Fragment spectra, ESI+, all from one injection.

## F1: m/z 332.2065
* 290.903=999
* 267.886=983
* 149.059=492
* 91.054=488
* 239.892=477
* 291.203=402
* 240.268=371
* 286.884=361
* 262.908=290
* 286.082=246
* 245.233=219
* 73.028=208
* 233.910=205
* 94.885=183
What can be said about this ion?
Tentative composition C16H30NO6+. This spectrum alone may not be enough to confirm it. RT 633 s.

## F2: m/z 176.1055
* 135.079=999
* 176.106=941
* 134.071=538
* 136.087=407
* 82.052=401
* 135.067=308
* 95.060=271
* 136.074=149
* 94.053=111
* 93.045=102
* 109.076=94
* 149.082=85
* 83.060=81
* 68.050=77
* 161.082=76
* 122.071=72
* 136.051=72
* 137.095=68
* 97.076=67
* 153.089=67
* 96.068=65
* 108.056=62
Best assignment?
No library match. No formula scored well. Low-mass fragments fit 161.082 C8H9N4+, 149.082 C7H9N4+, 136.087 C7H10N3+, 135.067 C6H7N4+, 134.071 C7H8N3+, 122.071 C6H8N3+, 109.076 C6H9N2+, 108.056 C5H6N3+, 68.050 C4H6N+. RT 633 s.

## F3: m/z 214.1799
* 95.085=999 C7H11+ (loss of C5H13NO2)
* 173.082=569
* 161.132=546 C12H17+ (loss of 2 H2O + NH3)
* 81.070=464 C6H9+ (loss of C6H15NO2)
* 179.143=404 C12H19O+ (loss of H2O + NH3)
* 174.090=379
* 132.055=249
* 109.101=220 C8H13+ (loss of C4H11NO2)
* 85.065=210 C5H9O+ (loss of C7H15NO)
* 83.085=200 C6H11+ (loss of C6H13NO2)
* 69.070=188 C5H9+ (loss of C7H15NO2)
* 97.065=179 C6H9O+ (loss of C6H15NO)
* 67.054=168 C5H7+ (loss of C7H17NO2)
* 119.085=147 C9H11+ (loss of C3H13NO2)
* 133.101=143 C10H13+ (loss of C2H11NO2)
* 88.076=138
* 137.132=137 C10H17+ (loss of C2H7NO2)
* 197.154=133 C12H21O2+ (loss of NH3)
* 174.077=133
* 214.180=132 precursor
* 122.071=127
* 135.117=103 C10H15+ (loss of C2H9NO2)
What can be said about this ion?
C12H24NO2+; most likely C12H20O2 as [M+NH4]+. No structure assigned. RT 634 s.

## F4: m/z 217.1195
* 217.121=999 precursor
* 175.097=848 C9H11N4+ (loss of CH2N2)
* 176.092=604 C8H10N5+ (loss of C2H3N)
* 134.071=433 C7H8N3+ (loss of C3H5N3)
* 135.066=345 C6H7N4+ (loss of C4H6N2)
* 158.071=224 C9H8N3+ (loss of CH5N3)
* 60.056=216
* 149.082=210 C7H9N4+ (loss of C3H4N2)
* 110.071=196 C5H8N3+ (loss of C5H5N3)
* 122.071=171 C6H8N3+ (loss of C4H5N3)
* 177.101=166 C8H11N5+•
* 133.076=154 C8H9N2+ (loss of C2H4N4)
* 97.076=150 C5H9N2+ (loss of C5H4N4)
* 177.077=143
* 176.105=134 C9H12N4+•
* 136.087=134 C7H10N3+ (loss of C3H3N3)
* 111.079=132
* 177.113=130
* 81.045=127 C4H5N2+ (loss of C6H8N4)
* 148.087=123 C8H10N3+ (loss of C2H3N3)
* 200.093=115 C10H10N5+ (loss of NH3)
* 95.060=113 C5H7N2+ (loss of C5H6N4)
Annotation?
Tentative composition C10H13N6+. RT 634 s.

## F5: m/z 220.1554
* 179.093=999
* 137.082=567 C6H9N4+ (loss of C5H9N)
* 178.108=350 C8H12N5+ (loss of C3H6)
* 220.155=338 precursor
* 136.087=235 C7H10N3+ (loss of C4H8N2)
* 112.087=230 C5H10N3+ (loss of C6H8N2)
* 111.092=216 C6H11N2+ (loss of C5H7N3)
* 177.113=198
* 110.071=176 C5H8N3+ (loss of C6H10N2)
* 138.102=142 C7H12N3+ (loss of C4H6N2)
* 161.082=142 C8H9N4+ (loss of C3H9N)
* 162.102=121 C9H12N3+ (loss of C2H6N2)
* 179.128=120
* 95.060=109 C5H7N2+ (loss of C6H11N3)
* 124.087=108 C6H10N3+ (loss of C5H8N2)
* 97.076=106 C5H9N2+ (loss of C6H9N3)
* 70.065=104 C4H8N+ (loss of C7H10N4)
* 203.129=102 C11H15N4+ (loss of NH3)
* 98.071=102 C4H8N3+ (loss of C7H10N2)
* 109.076=95 C6H9N2+ (loss of C5H9N3)
* 151.097=93 C7H11N4+ (loss of C4H7N)
* 59.061=82 C2H7N2+ (loss of C9H11N3)
Best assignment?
Tentative composition C11H18N5+. RT 636 s.

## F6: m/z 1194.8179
* 219.174=999 C15H23O+ from *Cc1cc(C(C)(C)C)c(O)c(C(C)(C)C)c1
* 563.226=895
* 619.288=458
* 675.350=455 C40H51O9+
* 163.111=445 C11H15O+
* 731.413=428 C44H59O9+
* 729.288=223 C41H45O12+
* 107.049=209 C7H7O+ hydroxybenzyl
* 205.122=143 C13H17O2+
* 785.350=141 C45H53O12+
* 787.476=133 C48H67O9+
* 415.175=125 C23H27O7+
* 149.060=120 C9H9O2+
* 83.049=114 C5H7O+
* 564.228=114
* 843.537=101 C52H75O9+
* 899.599=98 C56H83O9+
* 732.417=88
* 841.413=83 C49H61O12+
* 620.291=83
* 676.354=79
* 220.178=66
Best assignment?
Likely Antioxidant 1010, CC(C)(C)c1cc(CCC(=O)OCC(COC(=O)CCc2cc(C(C)(C)C)c(O)c(C(C)(C)C)c2)(COC(=O)CCc2cc(C(C)(C)C)c(O)c(C(C)(C)C)c2)COC(=O)CCc2cc(C(C)(C)C)c(O)c(C(C)(C)C)c2)cc(C(C)(C)C)c1O (C73H108O12, [M+NH4]+). RT 637 s.
Chance of each structure for C73H108O12 [M+NH4]+: 0.84 Antioxidant 1010, CC(C)(C)c1cc(CCC(=O)OCC(COC(=O)CCc2cc(C(C)(C)C)c(O)c(C(C)(C)C)c2)(COC(=O)CCc2cc(C(C)(C)C)c(O)c(C(C)(C)C)c2)COC(=O)CCc2cc(C(C)(C)C)c(O)c(C(C)(C)C)c2)cc(C(C)(C)C)c1O; 0.16 something else

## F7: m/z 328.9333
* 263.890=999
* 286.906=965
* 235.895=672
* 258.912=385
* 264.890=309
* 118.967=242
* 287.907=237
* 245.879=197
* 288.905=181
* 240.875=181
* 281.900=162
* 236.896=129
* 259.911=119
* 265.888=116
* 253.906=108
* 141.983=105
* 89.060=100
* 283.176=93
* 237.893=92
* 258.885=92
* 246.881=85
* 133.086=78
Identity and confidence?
Reads as inorganic or metal-containing ion. RT 639 s.

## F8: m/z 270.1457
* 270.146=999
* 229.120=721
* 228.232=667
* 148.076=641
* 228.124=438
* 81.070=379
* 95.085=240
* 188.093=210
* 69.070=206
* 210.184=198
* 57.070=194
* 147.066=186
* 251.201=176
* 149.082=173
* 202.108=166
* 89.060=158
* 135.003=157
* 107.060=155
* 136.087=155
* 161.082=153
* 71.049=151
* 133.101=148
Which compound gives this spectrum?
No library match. No formula scored well. Low-mass fragments fit 161.082 C8H9N4+, 147.066 C7H7N4+, 136.087 C7H10N3+, 133.101 C10H13+, 107.060 C6H7N2+, 95.085 C7H11+, 89.060 C4H9O2+, 81.070 C6H9+, 71.049 C4H7O+, 69.070 C5H9+, 57.070 C4H9+. Possible markers: 89.060 (polyethylene glycol unit). RT 639 s.

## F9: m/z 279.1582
* 149.023=999 C8H5O3+ (loss of C8H18O)
* 219.057=282
* 234.147=197
* 87.044=164 C4H7O2+ (loss of C12H16O2)
* 59.049=157 C3H7O+
* 57.070=154 C4H9+
* 90.977=121
* 279.160=85 precursor
* 95.086=58 C7H11+ (loss of C9H12O4)
* 261.147=47
* 239.103=46
* 101.060=46 C5H9O2+ (loss of C11H14O2)
* 73.028=45 C3H5O2+
* 71.085=42 C5H11+
* 89.060=40
* 97.076=36
* 124.087=33
* 117.091=32
* 66.097=29
* 175.932=27
* 162.100=27
* 51.988=26
What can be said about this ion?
C16H23O4+; most likely C16H22O4 as [M+H]+. No structure assigned. Class: Benzene and substituted derivatives. RT 639 s.
Chance of each structure for C16H22O4 [M+H]+: 0.20 Dibutyl phthalate, CCCCOC(=O)c1ccccc1C(=O)OCCCC; 0.11 MEHP, CCCCC(CC)COC(=O)c1ccccc1C(=O)O; 0.10 Diisobutyl phthalate, CC(C)COC(=O)c1ccccc1C(=O)OCC(C)C; 0.04 Octyl hydrogen phthalate, CCCCCCCCOC(=O)c1ccccc1C(=O)O; 0.55 something else

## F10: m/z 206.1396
* 206.140=999 precursor
* 165.113=899 C8H13N4+ (loss of C2H3N)
* 73.065=652
* 124.087=486 C6H10N3+ (loss of C4H6N2)
* 137.082=450 C6H9N4+ (loss of C4H7N)
* 164.092=426 C7H10N5+ (loss of C3H6)
* 116.053=418
* 148.086=402 C8H10N3+ (loss of C2H6N2)
* 163.097=387 C8H11N4+ (loss of C2H5N)
* 115.964=365
* 122.071=336 C6H8N3+ (loss of C4H8N2)
* 189.113=312 C10H13N4+ (loss of NH3)
* 165.077=311
* 191.143=274
* 112.087=271 C5H10N3+ (loss of C5H6N2)
* 156.990=263
* 179.093=262
* 123.091=243 C7H11N2+ (loss of C3H5N3)
* 164.117=242 C9H14N3+ (loss of CH2N2)
* 97.076=231 C5H9N2+ (loss of C5H7N3)
* 83.060=222 C4H7N2+ (loss of C6H9N3)
* 95.060=204 C5H7N2+ (loss of C5H9N3)
Annotation?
Tentative composition C10H16N5+. RT 641 s.

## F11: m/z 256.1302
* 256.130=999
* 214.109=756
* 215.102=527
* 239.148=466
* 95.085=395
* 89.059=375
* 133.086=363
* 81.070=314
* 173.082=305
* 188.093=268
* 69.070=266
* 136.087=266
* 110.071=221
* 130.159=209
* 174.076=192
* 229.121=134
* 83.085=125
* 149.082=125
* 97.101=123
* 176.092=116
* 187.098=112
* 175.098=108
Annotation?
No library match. No formula scored well. Low-mass fragments fit 173.082 C9H9N4+, 149.082 C7H9N4+, 136.087 C7H10N3+, 133.086 C6H13O3+, 130.159 C8H20N+, 110.071 C5H8N3+, 97.101 C7H13+, 95.085 C7H11+, 89.059 C4H9O2+, 83.085 C6H11+, 81.070 C6H9+, 69.070 C5H9+. Possible markers: 133.086 (polyethylene glycol unit), 110.071 (histidine immonium), 89.059 (polyethylene glycol unit). RT 641 s.

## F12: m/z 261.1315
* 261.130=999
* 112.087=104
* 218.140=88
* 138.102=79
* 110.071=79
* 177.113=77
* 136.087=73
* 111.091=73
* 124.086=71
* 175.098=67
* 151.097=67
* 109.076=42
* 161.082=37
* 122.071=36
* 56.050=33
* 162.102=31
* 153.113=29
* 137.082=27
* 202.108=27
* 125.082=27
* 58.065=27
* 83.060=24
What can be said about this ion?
Tentative composition C10H22NaO6+. Another ion of the same compound would help confirm this. RT 642 s.

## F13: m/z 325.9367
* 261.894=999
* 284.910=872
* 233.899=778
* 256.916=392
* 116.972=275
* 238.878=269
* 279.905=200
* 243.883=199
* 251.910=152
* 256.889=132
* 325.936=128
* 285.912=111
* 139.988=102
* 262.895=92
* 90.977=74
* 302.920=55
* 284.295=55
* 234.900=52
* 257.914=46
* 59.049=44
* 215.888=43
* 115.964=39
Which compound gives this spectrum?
Reads as inorganic or metal-containing ion. RT 643 s.

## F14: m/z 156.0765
* 110.071=999 C5H8N3+ histidine immonium
* 98.047=497
* 139.074=413 C6H9N3O+•
* 69.045=299 C3H5N2+ (loss of C3H5NO2)
* 114.102=158
* 114.091=142
* 97.076=121 C5H9N2+ (loss of CHNO2)
* 111.091=108
* 138.102=108
* 112.087=98 C5H10N3+ (loss of CO2)
* 98.096=93
* 70.065=90 C4H8N+ (loss of C2H2N2O2)
* 115.050=73 C4H7N2O2+ (loss of C2H3N)
* 72.081=70 C4H10N+ (loss of C2N2O2)
* 84.055=62 C3H6N3+ (loss of C3H4O2)
* 109.076=61
* 114.066=59 C4H8N3O+ (loss of C2H2O)
* 139.122=59
* 113.107=58
* 85.076=56 C4H9N2+ (loss of C2HNO2)
* 156.076=52 precursor
* 85.039=44 C3H5N2O+ (loss of C3H5NO)
Annotation?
Likely histidine, NC(Cc1c[nH]cn1)C(=O)O (C6H9N3O2, [M+H]+). RT 644 s.
Chance of each structure for C6H9N3O2 [M+H]+: 0.76 histidine, NC(Cc1c[nH]cn1)C(=O)O; 0.24 something else

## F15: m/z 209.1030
* 169.049=999
* 163.097=891 C8H11N4+ (loss of CH2O2)
* 150.102=446 C8H12N3+ (loss of CHNO2)
* 122.071=403 C6H8N3+ (loss of C3H5NO2)
* 141.054=395
* 97.076=370 C5H9N2+ (loss of C4H4N2O2)
* 209.103=321 precursor
* 110.071=312 C5H8N3+ (loss of C4H5NO2)
* 111.091=310 C6H11N2+ (loss of C3H2N2O2)
* 164.082=309 C8H10N3O+ (loss of CH3NO)
* 124.087=299 C6H10N3+ (loss of C3H3NO2)
* 166.109=273
* 125.082=266 C5H9N4+ (loss of C4H4O2)
* 83.060=251 C4H7N2+ (loss of C5H6N2O2)
* 138.102=247 C7H12N3+ (loss of C2HNO2)
* 59.061=232 C2H7N2+ (loss of C7H6N2O2)
* 123.080=227
* 112.087=223 C5H10N3+ (loss of C4H3NO2)
* 85.076=218 C4H9N2+ (loss of C5H4N2O2)
* 98.071=215 C4H8N3+ (loss of C5H5NO2)
* 70.065=213 C4H8N+ (loss of C5H5N3O2)
* 165.113=212 C8H13N4+ (loss of CO2)
What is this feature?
Tentative composition C9H13N4O2+. A better scan would help confirm this. RT 645 s.

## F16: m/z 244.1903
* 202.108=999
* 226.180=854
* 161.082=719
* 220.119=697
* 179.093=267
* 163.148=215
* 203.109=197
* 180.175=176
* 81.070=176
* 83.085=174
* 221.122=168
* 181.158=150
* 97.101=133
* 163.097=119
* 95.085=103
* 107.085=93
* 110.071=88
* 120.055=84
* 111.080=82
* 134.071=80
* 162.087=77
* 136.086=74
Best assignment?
C13H26NO3+; most likely C13H25NO3 as [M+H]+. No structure assigned. Much of the strong signal is not assigned to this ion. RT 645 s.

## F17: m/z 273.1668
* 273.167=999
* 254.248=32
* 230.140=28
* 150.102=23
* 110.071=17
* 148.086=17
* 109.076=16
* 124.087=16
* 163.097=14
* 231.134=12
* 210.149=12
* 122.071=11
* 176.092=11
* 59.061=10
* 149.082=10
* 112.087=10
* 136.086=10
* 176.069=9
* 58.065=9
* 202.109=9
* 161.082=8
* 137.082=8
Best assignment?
Tentative composition C12H26NaO5+. Another ion of the same compound would help confirm this. RT 646 s.

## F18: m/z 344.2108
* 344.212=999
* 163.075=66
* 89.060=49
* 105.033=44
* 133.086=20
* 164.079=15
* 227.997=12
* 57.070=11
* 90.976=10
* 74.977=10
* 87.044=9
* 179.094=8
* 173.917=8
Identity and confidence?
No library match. No formula scored well. Low-mass fragments fit 133.086 C6H13O3+, 89.060 C4H9O2+, 87.044 C4H7O2+, 57.070 C4H9+. Possible markers: 133.086 (polyethylene glycol unit), 89.060 (polyethylene glycol unit). RT 648 s.

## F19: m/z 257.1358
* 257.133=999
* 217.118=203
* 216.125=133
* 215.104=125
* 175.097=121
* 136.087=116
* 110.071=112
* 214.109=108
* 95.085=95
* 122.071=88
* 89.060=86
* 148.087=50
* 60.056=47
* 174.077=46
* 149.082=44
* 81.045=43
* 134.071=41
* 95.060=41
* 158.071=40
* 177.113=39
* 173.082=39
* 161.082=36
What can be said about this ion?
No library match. No formula scored well. Low-mass fragments fit 161.082 C8H9N4+, 149.082 C7H9N4+, 148.087 C8H10N3+, 136.087 C7H10N3+, 134.071 C7H8N3+, 122.071 C6H8N3+, 110.071 C5H8N3+, 95.085 C7H11+, 95.060 C5H7N2+, 89.060 C4H9O2+, 81.045 C4H5N2+. Possible markers: 110.071 (histidine immonium), 89.060 (polyethylene glycol unit). RT 652 s.

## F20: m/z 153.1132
* 112.018=999
* 112.087=855 C5H10N3+ (loss of C2H3N)
* 153.113=633 precursor
* 111.020=601
* 111.091=311 C6H11N2+ (loss of CH2N2)
* 136.087=294 C7H10N3+ (loss of NH3)
* 110.071=269 C5H8N3+ (loss of C2H5N)
* 89.002=191
* 95.060=188 C5H7N2+ (loss of C2H6N2)
* 112.050=153
* 111.080=141
* 88.004=137
* 83.060=129 C4H7N2+ (loss of C3H6N2)
* 70.065=124 C4H8N+ (loss of C3H5N3)
* 85.076=118 C4H9N2+ (loss of C3H4N2)
* 98.007=115
* 113.016=105
* 100.014=102
* 109.076=99 C6H9N2+ (loss of CH4N2)
* 113.071=99
* 71.060=83 C3H7N2+ (loss of C4H6N2)
* 97.009=76
Identity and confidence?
Ion formula C7H13N4+; adduct and structure open. RT 655 s.

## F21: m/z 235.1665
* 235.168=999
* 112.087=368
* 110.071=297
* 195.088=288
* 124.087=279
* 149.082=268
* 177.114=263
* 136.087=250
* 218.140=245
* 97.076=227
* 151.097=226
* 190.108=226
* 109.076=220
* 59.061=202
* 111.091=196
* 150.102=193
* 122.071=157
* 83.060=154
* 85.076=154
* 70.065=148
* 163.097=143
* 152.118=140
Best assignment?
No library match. No formula scored well. Neutral losses: NH3 to 218.140, C2H7N to 190.108. Low-mass fragments fit 163.097 C8H11N4+, 152.118 C8H14N3+, 150.102 C8H12N3+, 149.082 C7H9N4+, 136.087 C7H10N3+, 124.087 C6H10N3+, 122.071 C6H8N3+, 112.087 C5H10N3+, 110.071 C5H8N3+, 85.076 C4H9N2+, 70.065 C4H8N+, 59.061 C2H7N2+. Possible markers: 110.071 (histidine immonium), 70.065 (proline immonium). RT 659 s.

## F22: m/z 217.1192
* 175.097=999 C9H11N4+ (loss of CH2N2)
* 217.121=815 precursor
* 176.093=604 C8H10N5+ (loss of C2H3N)
* 134.071=462 C7H8N3+ (loss of C3H5N3)
* 135.066=392 C6H7N4+ (loss of C4H6N2)
* 60.056=244
* 110.071=241 C5H8N3+ (loss of C5H5N3)
* 158.071=241 C9H8N3+ (loss of CH5N3)
* 149.082=237 C7H9N4+ (loss of C3H4N2)
* 122.071=225 C6H8N3+ (loss of C4H5N3)
* 95.060=202 C5H7N2+ (loss of C5H6N4)
* 133.076=182 C8H9N2+ (loss of C2H4N4)
* 177.114=179
* 176.106=179 C9H12N4+•
* 136.087=173 C7H10N3+ (loss of C3H3N3)
* 177.100=169 C8H11N5+•
* 111.079=160
* 177.077=156
* 81.045=152 C4H5N2+ (loss of C6H8N4)
* 148.086=144 C8H10N3+ (loss of C2H3N3)
* 200.093=130 C10H10N5+ (loss of NH3)
* 85.051=120
Annotation?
Tentative composition C10H13N6+. RT 659 s.

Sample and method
Mass spectrometer: Q Exactive
Method: C18 positive ESI Q Exactive Plus
Run type: blank
Data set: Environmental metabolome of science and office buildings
